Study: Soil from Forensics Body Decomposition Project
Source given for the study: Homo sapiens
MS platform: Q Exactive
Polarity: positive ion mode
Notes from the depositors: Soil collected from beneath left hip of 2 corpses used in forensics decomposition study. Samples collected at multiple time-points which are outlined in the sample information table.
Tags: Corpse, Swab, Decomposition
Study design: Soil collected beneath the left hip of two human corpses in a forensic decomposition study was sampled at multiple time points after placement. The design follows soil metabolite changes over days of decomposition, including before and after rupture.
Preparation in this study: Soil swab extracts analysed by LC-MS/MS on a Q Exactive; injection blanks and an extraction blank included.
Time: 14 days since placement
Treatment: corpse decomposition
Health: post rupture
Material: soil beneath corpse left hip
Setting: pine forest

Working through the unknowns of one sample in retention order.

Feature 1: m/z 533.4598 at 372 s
(533.4585 999) "precursor"
(516.4566 84) "C34H60O3+•"
(515.4477 145) "C34H59O3+ (H2O lost)"
(279.2369 116)
(229.0054 93)
(173.1342 64)
(149.1346 105)
(147.1182 67) "C11H15+"
(145.1031 88)
(137.1342 85)
(135.1172 157)
(133.1025 84)
(123.1171 181) "C9H15+"
(121.1028 203)
(119.0868 73)
(109.1015 303) "C8H13+"
(107.0870 125)
(97.1028 127)
(95.0860 501) "C7H11+"
(93.0713 123)
(83.0861 151) "C6H11+"
(81.0705 373) "C6H9+"
ID: Tentative composition C34H61O4+. Confidence 0.58.

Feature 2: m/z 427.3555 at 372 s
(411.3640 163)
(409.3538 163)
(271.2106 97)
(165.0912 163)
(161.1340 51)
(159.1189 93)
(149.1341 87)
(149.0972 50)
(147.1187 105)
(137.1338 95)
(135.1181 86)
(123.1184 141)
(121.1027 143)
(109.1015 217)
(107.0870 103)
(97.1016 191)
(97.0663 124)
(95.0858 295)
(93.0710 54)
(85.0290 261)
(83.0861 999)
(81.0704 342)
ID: Fragments with one fitting formula: 137.1338 C10H17+, 109.1015 C8H13+, 97.1016 C7H13+, 95.0858 C7H11+, 93.0710 C7H9+, 85.0290 C4H5O2+, 83.0861 C6H11+, 81.0704 C6H9+. Candidate ion formulas, none certain: C29H47O2+, score 0.42. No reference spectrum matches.

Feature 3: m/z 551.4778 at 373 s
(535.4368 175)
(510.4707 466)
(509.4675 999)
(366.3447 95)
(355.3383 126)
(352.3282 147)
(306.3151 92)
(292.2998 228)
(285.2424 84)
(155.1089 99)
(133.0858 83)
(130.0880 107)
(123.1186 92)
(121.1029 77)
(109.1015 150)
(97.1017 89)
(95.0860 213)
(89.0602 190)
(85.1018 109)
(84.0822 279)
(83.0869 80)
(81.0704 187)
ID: Precursor loses C2H2O to 509.4675. Fragments with one fitting formula: 109.1015 C8H13+, 97.1017 C7H13+, 95.0860 C7H11+, 89.0602 C4H9O2+, 85.1018 C6H13+, 81.0704 C6H9+. Possible markers: 89.0602 (polyethylene glycol unit). Formula: undetermined. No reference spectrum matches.

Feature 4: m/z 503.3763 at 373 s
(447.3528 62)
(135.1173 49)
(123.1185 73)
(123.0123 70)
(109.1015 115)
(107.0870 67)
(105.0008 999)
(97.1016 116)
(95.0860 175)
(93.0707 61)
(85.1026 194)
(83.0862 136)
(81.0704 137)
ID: Fragments with one fitting formula: 109.1015 C8H13+, 97.1016 C7H13+, 95.0860 C7H11+, 93.0707 C7H9+, 83.0862 C6H11+, 81.0704 C6H9+. Candidate ion formulas, none certain: C28H55O5S+, score 0.28. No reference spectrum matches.

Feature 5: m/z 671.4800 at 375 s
(671.4848 999) "precursor"
(618.5286 83)
(617.5251 95)
(375.2502 172) "C21H36NaO4+"
(339.2886 128)
(337.2789 109)
(319.2250 292) "C18H32NaO3+"
(313.2788 95)
(253.1474 89)
(149.1342 84)
(135.1185 132)
(133.1013 125)
(123.1170 112) "C9H15+"
(121.1012 134)
(119.0872 98)
(109.1014 250) "C8H13+"
(107.0870 105)
(97.1016 143) "C7H13+"
(95.0859 323) "C7H11+"
(93.0714 125)
(83.0869 152)
(81.0704 280) "C6H9+"
ID: Tentative composition C39H68NaO7+. Confidence 0.55.

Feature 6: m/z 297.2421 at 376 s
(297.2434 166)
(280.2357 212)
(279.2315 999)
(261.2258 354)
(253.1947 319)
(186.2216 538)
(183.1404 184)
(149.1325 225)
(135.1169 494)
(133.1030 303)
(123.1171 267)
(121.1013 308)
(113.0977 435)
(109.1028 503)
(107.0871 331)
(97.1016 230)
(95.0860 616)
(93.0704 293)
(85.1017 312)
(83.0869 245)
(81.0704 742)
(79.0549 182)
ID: Composition C18H33O3+; not identified further.

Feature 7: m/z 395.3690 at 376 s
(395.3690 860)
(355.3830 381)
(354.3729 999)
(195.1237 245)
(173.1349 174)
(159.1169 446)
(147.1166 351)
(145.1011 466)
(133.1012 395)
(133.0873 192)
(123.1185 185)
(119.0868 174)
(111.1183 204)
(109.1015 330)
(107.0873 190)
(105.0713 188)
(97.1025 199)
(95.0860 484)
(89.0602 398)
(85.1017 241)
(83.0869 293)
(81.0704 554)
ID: Tentative composition C29H47+. This scan alone may not settle the call.

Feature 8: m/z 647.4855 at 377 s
(647.4847 999) "precursor"
(521.8886 17)
(393.2657 21) "C23H37O5+"
(391.2531 71)
(337.2405 70)
(336.2261 29)
(335.2195 170) "C18H32NaO4+"
(313.2747 21) "C19H37O3+"
(147.1180 23) "C11H15+"
(145.1023 19) "C11H13+"
(135.1178 23)
(133.1019 23)
(123.1181 23) "C9H15+"
(121.1024 30)
(119.0871 20)
(109.1027 59)
(97.1023 18) "C7H13+"
(95.0870 72)
(85.1022 20) "C6H13+"
(83.0867 34) "C6H11+"
(81.0711 61)
(79.0555 18)
ID: Likely formula C37H68O7 ([M+Na]+, ion C37H68NaO7+). Another ion of the same compound would help confirm this. Confidence 0.75.

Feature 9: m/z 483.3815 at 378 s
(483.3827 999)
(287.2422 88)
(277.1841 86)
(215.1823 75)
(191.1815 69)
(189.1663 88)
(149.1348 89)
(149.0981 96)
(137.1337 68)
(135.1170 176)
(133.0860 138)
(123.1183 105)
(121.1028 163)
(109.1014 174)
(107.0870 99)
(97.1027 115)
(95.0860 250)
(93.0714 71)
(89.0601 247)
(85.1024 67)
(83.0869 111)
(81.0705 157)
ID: Tentative composition C32H51O3+. Another ion of the same compound would help confirm this.

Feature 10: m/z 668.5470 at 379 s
(633.5087 369) "C39H69O6+ (H2O + NH3 lost)"
(617.5109 304)
(615.4973 490) "C39H67O5+ (2 H2O + NH3 lost)"
(533.4186 387)
(493.3884 354) "C30H53O5+"
(355.2841 417) "C21H39O4+"
(353.2679 668) "C21H37O4+"
(339.2889 741) "C21H39O3+"
(337.2731 672) "C21H37O3+"
(279.2315 375) "C18H31O2+"
(251.2369 377) "C17H31O+"
(183.1379 781) "C11H19O2+"
(135.1185 429)
(123.1170 340) "C9H15+"
(121.1028 511)
(109.1015 826) "C8H13+"
(107.0859 407) "C8H11+"
(97.1016 409) "C7H13+"
(95.0859 999) "C7H11+"
(93.0704 439) "C7H9+"
(83.0861 584) "C6H11+"
(81.0704 957) "C6H9+"
ID: Tentative composition C39H74NO7+.

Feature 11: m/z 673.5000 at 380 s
(673.5010 999) "precursor"
(639.4810 103)
(401.2526 106)
(391.2526 62)
(383.2500 42)
(377.2730 42)
(375.2510 92) "C21H36NaO4+"
(335.2184 159) "C18H32NaO4+"
(319.2241 142) "C18H32NaO3+"
(313.2735 219) "C19H37O3+"
(227.1276 211) "C12H19O4+"
(213.1120 62) "C11H17O4+"
(189.1120 188) "C9H17O4+"
(175.0992 59)
(125.0963 97) "C8H13O+"
(109.1027 65)
(107.0871 42)
(97.1016 96) "C7H13+"
(95.0860 127) "C7H11+"
(85.1026 38)
(83.0862 89) "C6H11+"
(81.0705 96) "C6H9+"
ID: Tentative composition C39H70NaO7+.

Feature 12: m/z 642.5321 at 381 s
(607.5012 156)
(589.4915 148)
(508.4093 189)
(507.4046 529)
(467.3753 183) "C28H51O5+"
(314.2775 232)
(313.2732 999) "C19H37O3+"
(277.2165 213) "C18H29O2+"
(149.1349 131)
(135.1185 155)
(133.1030 127)
(123.1171 204) "C9H15+"
(121.1013 174)
(109.1016 335) "C8H13+"
(97.1017 175) "C7H13+"
(95.0870 416)
(93.0714 220)
(89.0611 139)
(85.1026 190)
(83.0861 242) "C6H11+"
(81.0705 337) "C6H9+"
(79.0556 137)
ID: Tentative composition C37H72NO7+.

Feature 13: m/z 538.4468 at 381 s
(283.2878 212)
(282.2836 401)
(282.2063 580) "C16H28NO3+"
(207.1742 642) "C14H23O+"
(190.1694 185)
(189.1638 803) "C14H21+"
(163.1497 168)
(147.1187 213)
(135.1178 91)
(133.1011 453)
(123.1170 473) "C9H15+"
(121.1028 220)
(119.0872 194)
(109.1027 501)
(107.0870 194)
(97.1026 173)
(97.0662 96)
(95.0859 495) "C7H11+"
(89.0606 94)
(83.0868 95)
(81.0712 500)
(76.0399 999) "C2H6NO2+"
ID: Tentative composition C32H60NO5+. Confidence 0.57.

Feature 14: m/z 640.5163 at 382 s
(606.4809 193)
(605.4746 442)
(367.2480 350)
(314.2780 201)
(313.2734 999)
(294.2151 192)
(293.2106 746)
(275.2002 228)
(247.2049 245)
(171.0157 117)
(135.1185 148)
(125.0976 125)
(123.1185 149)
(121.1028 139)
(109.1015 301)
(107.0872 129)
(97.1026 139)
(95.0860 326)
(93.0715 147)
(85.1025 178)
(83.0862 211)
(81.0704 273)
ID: Fragments with one fitting formula: 109.1015 C8H13+, 95.0860 C7H11+, 83.0862 C6H11+, 81.0704 C6H9+. Formula: undetermined. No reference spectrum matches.

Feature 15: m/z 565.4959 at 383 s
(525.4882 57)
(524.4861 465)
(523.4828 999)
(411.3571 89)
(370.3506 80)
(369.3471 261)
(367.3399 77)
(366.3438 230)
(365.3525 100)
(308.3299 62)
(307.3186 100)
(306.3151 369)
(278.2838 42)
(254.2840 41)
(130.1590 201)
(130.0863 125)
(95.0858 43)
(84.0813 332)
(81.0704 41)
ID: Fragments with one fitting formula: 130.1590 C8H20N+, 84.0813 C5H10N+. Possible markers: 84.0813 (lysine or pipecolate immonium). Formula: undetermined. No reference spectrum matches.

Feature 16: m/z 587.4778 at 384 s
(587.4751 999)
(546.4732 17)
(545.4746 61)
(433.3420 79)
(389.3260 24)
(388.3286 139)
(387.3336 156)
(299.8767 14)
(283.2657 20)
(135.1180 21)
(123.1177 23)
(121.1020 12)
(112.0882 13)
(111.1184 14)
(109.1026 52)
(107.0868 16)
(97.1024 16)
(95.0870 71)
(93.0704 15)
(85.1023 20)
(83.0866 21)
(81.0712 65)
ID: Fragments with one fitting formula: 123.1177 C9H15+, 97.1024 C7H13+, 93.0704 C7H9+, 85.1023 C6H13+, 83.0866 C6H11+. Formula: undetermined. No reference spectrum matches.

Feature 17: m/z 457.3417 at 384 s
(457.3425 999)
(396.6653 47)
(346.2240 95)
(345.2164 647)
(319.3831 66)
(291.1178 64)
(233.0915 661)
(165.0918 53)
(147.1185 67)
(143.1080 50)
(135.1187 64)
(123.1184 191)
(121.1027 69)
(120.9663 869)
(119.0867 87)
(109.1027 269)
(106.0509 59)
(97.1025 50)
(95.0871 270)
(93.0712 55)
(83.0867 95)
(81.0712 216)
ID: Fragments with one fitting formula: 119.0867 C9H11+, 106.0509 C3H8NO3+, 83.0867 C6H11+. Formula: undetermined. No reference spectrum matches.

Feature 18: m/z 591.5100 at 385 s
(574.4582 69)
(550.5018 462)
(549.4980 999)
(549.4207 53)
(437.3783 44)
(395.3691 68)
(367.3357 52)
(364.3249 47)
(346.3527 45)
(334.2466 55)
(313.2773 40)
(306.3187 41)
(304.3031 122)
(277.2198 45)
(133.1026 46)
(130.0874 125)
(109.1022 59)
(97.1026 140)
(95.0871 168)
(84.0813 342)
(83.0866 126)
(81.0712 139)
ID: Precursor loses C2H2O to 549.4980. Fragments with one fitting formula: 130.0874 C6H12NO2+, 109.1022 C8H13+, 84.0813 C5H10N+, 83.0866 C6H11+. Possible markers: 84.0813 (lysine or pipecolate immonium). Formula: undetermined. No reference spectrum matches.

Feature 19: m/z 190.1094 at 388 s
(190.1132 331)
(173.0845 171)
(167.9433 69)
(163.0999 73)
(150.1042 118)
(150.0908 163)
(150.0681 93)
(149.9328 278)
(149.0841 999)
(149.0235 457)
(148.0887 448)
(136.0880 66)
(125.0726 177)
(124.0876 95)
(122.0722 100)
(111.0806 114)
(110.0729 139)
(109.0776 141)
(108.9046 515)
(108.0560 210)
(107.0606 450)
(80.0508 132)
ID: Tentative composition C9H12N5+. The call may need more than this one scan. Much of the strong signal is not assigned to this ion.

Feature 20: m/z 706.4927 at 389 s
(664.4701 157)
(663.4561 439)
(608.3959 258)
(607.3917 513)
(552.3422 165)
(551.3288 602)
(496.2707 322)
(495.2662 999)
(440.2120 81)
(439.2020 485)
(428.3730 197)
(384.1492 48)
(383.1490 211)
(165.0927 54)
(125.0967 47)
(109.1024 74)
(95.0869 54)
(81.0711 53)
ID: Fragments with one fitting formula: 109.1024 C8H13+, 81.0711 C6H9+. Formula: undetermined. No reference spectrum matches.

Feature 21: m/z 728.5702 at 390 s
(548.5158 91)
(532.5199 75)
(531.4966 113)
(530.4918 200)
(368.3219 97)
(294.2836 74)
(277.2725 264)
(276.2682 999) "C19H34N+"
(272.2632 164)
(259.2465 207)
(213.1156 84)
(135.1185 101)
(133.1028 94)
(119.0872 82)
(109.1027 100)
(108.0822 91)
(107.0871 77)
(97.1016 112) "C7H13+"
(96.0824 73)
(95.0859 150) "C7H11+"
(83.0871 87)
(81.0704 140) "C6H9+"
ID: Likely the lipid HexCer 35:2;O3 (C41H77NO9, [M+H]+). This scan alone may not settle the call. Confidence 0.86.

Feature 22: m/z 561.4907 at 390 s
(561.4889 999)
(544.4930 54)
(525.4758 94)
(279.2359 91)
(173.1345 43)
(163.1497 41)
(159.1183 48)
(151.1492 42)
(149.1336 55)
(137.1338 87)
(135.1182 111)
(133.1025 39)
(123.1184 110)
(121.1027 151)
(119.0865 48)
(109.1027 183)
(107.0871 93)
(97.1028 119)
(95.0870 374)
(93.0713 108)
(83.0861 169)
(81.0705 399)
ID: Fragments with one fitting formula: 151.1492 C11H19+, 149.1336 C11H17+, 137.1338 C10H17+, 119.0865 C9H11+, 83.0861 C6H11+, 81.0705 C6H9+. Formula: undetermined. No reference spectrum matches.
